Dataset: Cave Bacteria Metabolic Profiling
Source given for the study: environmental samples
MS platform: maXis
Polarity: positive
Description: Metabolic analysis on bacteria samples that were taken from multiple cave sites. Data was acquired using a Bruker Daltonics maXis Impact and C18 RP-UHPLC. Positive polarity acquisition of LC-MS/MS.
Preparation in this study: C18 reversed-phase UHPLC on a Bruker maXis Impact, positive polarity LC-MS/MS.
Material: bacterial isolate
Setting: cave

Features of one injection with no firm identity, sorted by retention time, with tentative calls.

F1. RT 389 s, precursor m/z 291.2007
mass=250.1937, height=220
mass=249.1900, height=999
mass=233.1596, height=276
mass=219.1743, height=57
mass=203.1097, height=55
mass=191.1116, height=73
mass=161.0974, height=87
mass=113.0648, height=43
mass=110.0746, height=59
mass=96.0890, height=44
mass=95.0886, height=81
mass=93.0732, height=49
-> Mass differences fit C2H2O to 249.1900. Formula candidates: C15H31O3S+ (score 0.08, explains 47%).

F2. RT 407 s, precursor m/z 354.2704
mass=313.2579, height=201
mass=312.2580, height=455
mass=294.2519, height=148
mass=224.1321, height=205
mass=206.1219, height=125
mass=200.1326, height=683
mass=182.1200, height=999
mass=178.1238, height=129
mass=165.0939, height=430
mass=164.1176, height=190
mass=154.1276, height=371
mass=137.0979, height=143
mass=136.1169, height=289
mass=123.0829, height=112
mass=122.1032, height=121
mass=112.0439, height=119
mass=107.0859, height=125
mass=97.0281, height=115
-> Mass differences fit C2H2O to 312.2580, C2H4O2 to 294.2519. Low-mass fragments fit 137.0979 C9H13O+.

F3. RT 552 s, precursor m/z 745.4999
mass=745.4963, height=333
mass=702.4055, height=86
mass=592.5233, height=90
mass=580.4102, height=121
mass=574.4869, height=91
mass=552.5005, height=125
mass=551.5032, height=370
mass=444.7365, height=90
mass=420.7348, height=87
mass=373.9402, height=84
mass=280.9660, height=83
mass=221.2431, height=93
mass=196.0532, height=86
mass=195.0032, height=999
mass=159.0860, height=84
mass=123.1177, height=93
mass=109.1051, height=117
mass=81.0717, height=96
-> C38H75NaO10P+; most likely C38H75O10P as [M+Na]+. No structure assigned.
Peaks: 745.4963 C38H75NaO10P+ (precursor) | 280.9660 C5H7NaO10P+ | 123.1177 C9H15+ | 81.0717 C6H9+
